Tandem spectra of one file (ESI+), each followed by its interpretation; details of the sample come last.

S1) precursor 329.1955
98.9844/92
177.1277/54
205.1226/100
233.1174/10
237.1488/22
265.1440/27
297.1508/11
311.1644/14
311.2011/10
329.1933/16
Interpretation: No annotation. RT 17.5 min.

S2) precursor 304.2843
56.0498/15 C3H6N+
57.0702/19 C4H9+
58.0654/37 C3H8N+
71.0857/19 C5H11+
74.0601/36 C3H8NO+
85.1013/14 C6H13+
91.0544/56 C7H7+
122.0813/100 C4H12NO3+
212.2374/44 C14H30N+ loss of C3H8O3
304.2841/57 C17H38NO3+ (precursor)
Interpretation: [M+H]+ of C17H37NO3; a weak lead is N,N-bis(2-hydroxyethyl)tridecan-1-amine oxide, CCCCCCCCCCCCC[N+]([O-])(CCO)CCO or something close to it. RT 17.8 min.
Structure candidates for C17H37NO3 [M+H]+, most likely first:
- 53% N,N-bis(2-hydroxyethyl)tridecan-1-amine oxide, CCCCCCCCCCCCC[N+]([O-])(CCO)CCO
- 47% something else

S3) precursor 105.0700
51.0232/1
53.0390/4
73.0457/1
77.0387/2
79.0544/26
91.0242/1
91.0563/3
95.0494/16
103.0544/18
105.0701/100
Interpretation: The ion is C8H9+. RT 17.5 min.

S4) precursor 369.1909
95.0856/15 C7H11+
147.1172/17 C11H15+
175.1119/34 C12H15O+
203.1070/100 C13H15O2+
231.1022/20
235.1330/14 C14H19O3+
263.1284/18 C15H19O4+
309.1316/13
351.1960/27
351.2310/13
Interpretation: Tentative composition C19H29O7+. RT 17.9 min.

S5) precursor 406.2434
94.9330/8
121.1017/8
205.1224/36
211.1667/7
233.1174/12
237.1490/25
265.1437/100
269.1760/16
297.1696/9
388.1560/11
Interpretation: C19H36NO8+; most likely C19H32O8 as [M+NH4]+. No structure assigned. Some main peaks are unassigned, so the spectrum may be mixed. RT 17.5 min.

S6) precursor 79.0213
61.0108/22 C2H5S+ loss of H2O
62.0187/5
62.9901/2
63.9979/64
79.0212/100 C2H7OS+ (precursor)
Interpretation: C2H6OS, seen as [M+H]+; assigned to Dimethyl sulfoxide, C[S+](C)[O-]. RT 17.8 min.
Structure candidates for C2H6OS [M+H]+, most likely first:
- 90% Dimethyl sulfoxide, C[S+](C)[O-]
- 10% something else

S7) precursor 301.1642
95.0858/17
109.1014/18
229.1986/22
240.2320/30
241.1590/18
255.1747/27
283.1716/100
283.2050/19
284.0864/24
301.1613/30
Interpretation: Tentative composition C15H25O6+. The call may need more than this one scan. RT 17.8 min.

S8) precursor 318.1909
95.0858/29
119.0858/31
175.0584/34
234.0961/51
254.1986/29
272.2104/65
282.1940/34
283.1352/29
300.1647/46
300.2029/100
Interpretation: Tentative composition C15H28NO6+. This ion alone may not settle the call. RT 17.5 min.

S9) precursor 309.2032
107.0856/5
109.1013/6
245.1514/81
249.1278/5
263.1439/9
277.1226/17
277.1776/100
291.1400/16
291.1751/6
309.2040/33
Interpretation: Losses from the precursor: CH4O to 277.1776. By mass alone: 109.1013 C8H13+, 107.0856 C8H11+. RT 17.7 min.

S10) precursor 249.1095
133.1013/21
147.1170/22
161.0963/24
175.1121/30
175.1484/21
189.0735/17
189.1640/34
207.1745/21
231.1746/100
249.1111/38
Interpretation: Tentative composition C12H18NaO4+. This ion alone may not settle the call. RT 17.9 min.

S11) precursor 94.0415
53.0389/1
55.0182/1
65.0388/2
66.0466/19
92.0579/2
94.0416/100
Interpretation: Losses from the precursor: CO to 66.0466. By mass alone: 65.0388 C5H5+, 53.0389 C4H5+. RT 17.5 min.

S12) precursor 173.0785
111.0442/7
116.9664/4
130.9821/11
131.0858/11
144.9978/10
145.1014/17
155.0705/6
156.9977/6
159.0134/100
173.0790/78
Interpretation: Tentative composition C6H14NaO4+. This ion alone may not settle the call. RT 17.6 min.

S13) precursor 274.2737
56.0498/4 C3H6N+
57.0702/13 C4H9+
58.0654/3 C3H8N+
71.0857/10 C5H11+
74.0601/3 C3H8NO+
85.1014/7 C6H13+
88.0759/9 C4H10NO+
92.0708/63 C3H10NO2+
260.1370/3
274.2742/100 C16H36NO2+ (precursor)
Interpretation: C16H36NO2+; most likely C16H35NO2 as [M+H]+. No structure assigned. RT 17.8 min.

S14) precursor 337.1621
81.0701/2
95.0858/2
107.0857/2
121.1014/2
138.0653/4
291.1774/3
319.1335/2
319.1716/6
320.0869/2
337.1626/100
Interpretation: Tentative composition C16H26NaO6+. This ion alone may not settle the call. RT 17.7 min.

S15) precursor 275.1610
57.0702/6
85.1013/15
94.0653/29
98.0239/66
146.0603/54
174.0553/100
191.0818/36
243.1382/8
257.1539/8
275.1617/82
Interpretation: By mass alone: 98.0239 C4H4NO2+, 94.0653 C6H8N+, 85.1013 C6H13+, 57.0702 C4H9+. RT 17.7 min.

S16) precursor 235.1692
119.0494/19 C8H7O+
119.0858/14 C9H11+
133.1014/18 C10H13+
151.0327/53
161.1325/14 C12H17+ loss of C3H6O2
175.1484/32 C13H19+ loss of C2H4O2
189.1640/28 C14H21+ loss of CH2O2
207.1170/13
217.1589/30 C15H21O+ loss of H2O
235.1694/100 C15H23O2+ (precursor)
Interpretation: C15H23O2+; most likely C15H22O2 as [M+H]+. No structure assigned. RT 17.5 min.
Structure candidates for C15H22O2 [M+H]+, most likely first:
- 44% Valerenic acid, CC(=CC1CCC(C)C2CCC(C)=C12)C(=O)O
- 13% CC12CCC3C(=C1CC(=O)O2)CCCC3(C)C
- 43% something else

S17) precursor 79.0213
61.0109/21 C2H5S+ loss of H2O
62.0187/5
62.9901/2
63.9979/63
79.0213/100 C2H7OS+ (precursor)
Interpretation: C2H6OS, seen as [M+H]+; assigned to Dimethyl sulfoxide, C[S+](C)[O-]. RT 17.6 min.
Structure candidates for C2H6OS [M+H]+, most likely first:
- 90% Dimethyl sulfoxide, C[S+](C)[O-]
- 10% something else

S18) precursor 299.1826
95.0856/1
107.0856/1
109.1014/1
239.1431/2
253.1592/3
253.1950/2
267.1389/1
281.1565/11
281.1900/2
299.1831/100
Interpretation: By mass alone: 109.1014 C8H13+, 107.0856 C8H11+, 95.0856 C7H11+. RT 17.6 min.

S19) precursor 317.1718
95.0856/8 C7H11+
109.1014/9 C8H13+
121.1012/9 C9H13+
133.1015/7 C10H13+
257.1904/8
271.1699/9
271.2060/16
299.1628/30 C17H24NaO3+ loss of H2O
299.2008/24
317.1729/100 C17H26NaO4+ (precursor)
Interpretation: Tentative composition C17H26NaO4+. RT 17.8 min.

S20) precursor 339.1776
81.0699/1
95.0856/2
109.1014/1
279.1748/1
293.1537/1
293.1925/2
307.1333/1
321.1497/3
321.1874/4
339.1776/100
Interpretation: By mass alone: 109.1014 C8H13+, 95.0856 C7H11+, 81.0699 C6H9+. RT 17.8 min.

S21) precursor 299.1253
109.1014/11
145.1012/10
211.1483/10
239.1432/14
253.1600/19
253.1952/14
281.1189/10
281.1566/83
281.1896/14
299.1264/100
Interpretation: The ion is C16H20NaO4+. This ion alone may not settle the call. RT 17.6 min.

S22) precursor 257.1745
91.0544/14 C7H7+
137.1327/23 C10H17+
147.1170/21 C11H15+
165.1277/100 C11H17O+ loss of C3H8O3
193.1226/83 C12H17O2+ loss of C2H8O2
197.1329/34
197.1539/32 C12H21O2+ loss of C2H4O2
211.1486/39
239.1434/44
239.1799/15
Interpretation: C14H25O4+; most likely C14H24O4 as [M+H]+. No structure assigned. RT 17.8 min.

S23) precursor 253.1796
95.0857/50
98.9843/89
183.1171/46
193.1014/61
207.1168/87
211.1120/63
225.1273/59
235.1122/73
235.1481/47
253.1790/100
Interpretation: Tentative composition C15H25O3+. RT 17.8 min.

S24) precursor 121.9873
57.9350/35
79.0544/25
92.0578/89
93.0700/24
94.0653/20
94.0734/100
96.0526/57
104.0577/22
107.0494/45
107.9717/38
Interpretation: Likely inorganic or metal-containing ion. A better scan would help confirm this. RT 17.5 min.

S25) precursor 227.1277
93.0701/100 C7H9+
105.0701/8 C8H9+
121.0649/69 C8H9O+
139.0755/18 C8H11O2+ loss of C4H8O2
149.0599/92 C9H9O2+ loss of C3H10O2
153.0912/24 C9H13O2+ loss of C3H6O2
167.0705/8 C9H11O3+ loss of C3H8O
167.1068/20 C10H15O2+ loss of C2H4O2
181.0862/11 C10H13O3+ loss of C2H6O
195.1018/9 C11H15O3+ loss of CH4O
Interpretation: C12H19O4+; most likely C12H18O4 as [M+H]+. No structure assigned. RT 17.5 min.

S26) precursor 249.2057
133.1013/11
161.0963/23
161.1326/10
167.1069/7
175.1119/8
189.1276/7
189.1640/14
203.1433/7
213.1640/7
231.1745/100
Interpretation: Unknown. RT 17.5 min.

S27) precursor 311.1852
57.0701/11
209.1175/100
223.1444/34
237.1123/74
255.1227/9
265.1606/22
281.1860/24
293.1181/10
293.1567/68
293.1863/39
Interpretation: Tentative composition C17H27O5+. A better scan would help confirm this. RT 17.6 min.

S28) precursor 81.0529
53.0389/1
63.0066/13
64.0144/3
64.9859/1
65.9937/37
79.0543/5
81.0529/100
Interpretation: Tentative composition C5H6N+. The selected precursor is its M+1 isotope peak. RT 17.8 min.

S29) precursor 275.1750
85.1013/14 C6H13+
94.0653/28 C6H8N+
98.0238/61 C4H4NO2+
146.0603/54 C9H8NO+
174.0552/100 C10H8NO2+
182.1180/7 C10H16NO2+ loss of C6H7N
191.0817/31 C10H11N2O2+ loss of C6H12
243.1376/7
257.1536/10
275.1758/18 C16H23N2O2+ (precursor)
Interpretation: C16H23N2O2+; most likely C16H22N2O2 as [M+H]+. No structure assigned. RT 17.7 min.

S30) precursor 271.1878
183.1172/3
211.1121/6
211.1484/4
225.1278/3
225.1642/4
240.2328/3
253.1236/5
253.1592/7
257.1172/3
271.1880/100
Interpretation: No annotation. RT 17.6 min.

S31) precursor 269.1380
95.0857/98 C7H11+
109.1014/100 C8H13+
163.1481/57 C12H19+
165.1641/60
209.1328/82
223.1486/80
251.1067/58
251.1430/96
251.1795/53
269.1352/86
Interpretation: Tentative composition C14H21O5+. The call may need more than this one scan. RT 17.8 min.

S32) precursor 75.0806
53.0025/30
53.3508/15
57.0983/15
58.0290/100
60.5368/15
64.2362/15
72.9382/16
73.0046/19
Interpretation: Tentative composition C4H11O+. A better scan would help confirm this. RT 17.5 min.

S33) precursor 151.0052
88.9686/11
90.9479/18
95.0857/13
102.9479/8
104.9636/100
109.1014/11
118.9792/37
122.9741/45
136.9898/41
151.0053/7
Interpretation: Likely inorganic or metal-containing ion. RT 17.7 min.

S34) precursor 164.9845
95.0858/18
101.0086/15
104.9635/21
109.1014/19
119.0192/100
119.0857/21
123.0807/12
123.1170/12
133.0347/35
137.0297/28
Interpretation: Losses from the precursor: C2H4O2 to 104.9635. RT 17.7 min.

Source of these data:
Instrument: Q Exactive HF
Study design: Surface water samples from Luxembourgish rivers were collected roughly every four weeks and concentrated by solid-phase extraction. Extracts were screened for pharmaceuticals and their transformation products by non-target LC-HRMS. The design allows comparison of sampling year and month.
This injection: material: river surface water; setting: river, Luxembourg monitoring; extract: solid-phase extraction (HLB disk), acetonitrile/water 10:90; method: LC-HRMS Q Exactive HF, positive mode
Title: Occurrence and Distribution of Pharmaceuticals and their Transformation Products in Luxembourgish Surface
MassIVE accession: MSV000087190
